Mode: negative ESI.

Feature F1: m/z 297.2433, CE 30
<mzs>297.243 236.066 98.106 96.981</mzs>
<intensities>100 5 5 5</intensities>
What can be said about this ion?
Best ion formula, uncertain: C18H33O3-. This scan alone may not settle the call. The spectrum may be mixed. Retention time: 16.6 min.

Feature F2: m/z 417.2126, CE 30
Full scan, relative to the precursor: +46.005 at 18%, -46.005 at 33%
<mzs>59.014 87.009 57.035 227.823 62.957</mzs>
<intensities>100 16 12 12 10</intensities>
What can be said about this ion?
Best ion formula, uncertain: C20H33O9-. Confidence 0.86. Retention time: 16.6 min.
Peak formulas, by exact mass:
87.009 = C3H3O3-
59.014 = C2H3O2-
57.035 = C3H5O-

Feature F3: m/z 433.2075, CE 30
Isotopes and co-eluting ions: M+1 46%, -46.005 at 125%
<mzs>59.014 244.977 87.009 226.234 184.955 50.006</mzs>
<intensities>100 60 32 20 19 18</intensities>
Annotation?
Best ion formula, uncertain: C20H33O10-. This scan alone may not settle the call. Confidence 0.83. Retention time: 16.6 min.
Peak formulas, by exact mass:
87.009 = C3H3O3-
59.014 = C2H3O2-

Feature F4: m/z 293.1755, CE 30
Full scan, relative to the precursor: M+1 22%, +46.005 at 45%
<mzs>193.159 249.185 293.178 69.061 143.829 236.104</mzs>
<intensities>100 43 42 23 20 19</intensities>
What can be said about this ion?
Ion C17H25O4-, likely [M-H]- of C17H26O4; structure open. Retention time: 16.6 min.

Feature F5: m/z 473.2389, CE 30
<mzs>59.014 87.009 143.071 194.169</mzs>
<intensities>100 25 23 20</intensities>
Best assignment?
Best ion formula, uncertain: C23H37O10-. This scan alone may not settle the call. Confidence 0.81. The spectrum may be mixed. Retention time: 16.6 min.
Peak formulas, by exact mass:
143.071 = C7H11O3-
87.009 = C3H3O3-
59.014 = C2H3O2-

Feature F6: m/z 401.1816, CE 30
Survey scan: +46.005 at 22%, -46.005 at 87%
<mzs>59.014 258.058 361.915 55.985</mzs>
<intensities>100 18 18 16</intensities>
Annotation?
Ion formula C19H29O9-; adduct and structure open. This scan alone may not settle the call. Confidence 0.91. Retention time: 16.6 min.
Peak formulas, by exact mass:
59.014 = C2H3O2-

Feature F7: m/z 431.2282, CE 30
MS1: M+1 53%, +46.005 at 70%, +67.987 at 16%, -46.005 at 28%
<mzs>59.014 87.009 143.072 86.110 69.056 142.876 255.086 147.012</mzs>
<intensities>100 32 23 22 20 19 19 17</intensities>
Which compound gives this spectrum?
No confident formula. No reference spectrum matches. Retention time: 16.6 min.

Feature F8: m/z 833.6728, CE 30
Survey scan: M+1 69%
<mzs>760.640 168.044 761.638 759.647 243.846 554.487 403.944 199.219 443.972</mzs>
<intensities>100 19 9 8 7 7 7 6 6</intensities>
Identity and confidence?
Best ion formula, uncertain: C46H94N2O8P-. This scan alone may not settle the call. Retention time: 16.6 min.

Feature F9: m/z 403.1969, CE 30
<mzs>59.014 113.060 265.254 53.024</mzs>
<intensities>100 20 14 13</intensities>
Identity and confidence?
Best ion formula, uncertain: C19H31O9-. Confidence 0.85. The spectrum may be mixed. Retention time: 16.6 min.
Peak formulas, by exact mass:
113.060 = C6H9O2-
59.014 = C2H3O2-

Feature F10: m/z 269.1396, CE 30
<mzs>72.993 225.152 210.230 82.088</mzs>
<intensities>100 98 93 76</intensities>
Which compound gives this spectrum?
Best ion formula, uncertain: C14H21O5-. This scan alone may not settle the call. The spectrum may be mixed. Retention time: 16.6 min.

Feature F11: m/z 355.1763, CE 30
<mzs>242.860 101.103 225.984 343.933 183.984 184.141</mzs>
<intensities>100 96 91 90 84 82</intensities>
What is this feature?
Best ion formula, uncertain: C18H27O7-. This scan alone may not settle the call. Some main peaks are unassigned, so the spectrum may be mixed. The spectrum may be mixed. Retention time: 16.6 min.

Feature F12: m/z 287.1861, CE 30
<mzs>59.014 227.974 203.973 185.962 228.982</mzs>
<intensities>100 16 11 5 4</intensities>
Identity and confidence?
Best ion formula, uncertain: C15H27O5-. This ion alone may not settle the call. Confidence 0.77. The spectrum may be mixed. Retention time: 16.6 min.
Peak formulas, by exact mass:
59.014 = C2H3O2-

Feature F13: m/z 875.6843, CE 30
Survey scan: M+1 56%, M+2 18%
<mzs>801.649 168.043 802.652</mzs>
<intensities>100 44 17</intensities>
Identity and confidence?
Likely the lipid SM 41:1;O3 (C46H93N2O7P, [M+CH3COO]-). Confidence 0.86. Retention time: 16.6 min.
Peak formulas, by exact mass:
801.649 = C45H90N2O7P- (loss of C3H6O2)
168.043 = C4H11NO4P-

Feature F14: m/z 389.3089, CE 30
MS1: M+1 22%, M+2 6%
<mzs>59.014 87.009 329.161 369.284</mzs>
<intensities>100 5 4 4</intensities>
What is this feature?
Formula candidates: C22H45O3S- (72% of fragment height). Top candidate: [M-H]- of C22H46O3S. If C22H45O3S-: main product ions: 87.009 C3H3O3-, 59.014 C2H3O2-. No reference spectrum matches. Retention time: 16.6 min.

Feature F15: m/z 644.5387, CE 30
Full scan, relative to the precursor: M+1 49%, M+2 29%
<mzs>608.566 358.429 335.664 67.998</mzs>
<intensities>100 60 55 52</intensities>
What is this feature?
Ion formula C38H75ClNO4-; adduct and structure open. This ion alone may not settle the call. Retention time: 16.6 min.

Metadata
Organism or sample type: Caenorhabditis elegans
Instrument: Thermo Orbitrap ID-X Tribrid
Medium: NGM plates with OP50, 51 mM NaCl
Method: negative mode lipidomics, C18
Genotype: osm-8(dr170) mutant
Time: day 1 adult
Material: whole worms (day 1 adults)
This injection: sample source: C.Elegans tissue
Data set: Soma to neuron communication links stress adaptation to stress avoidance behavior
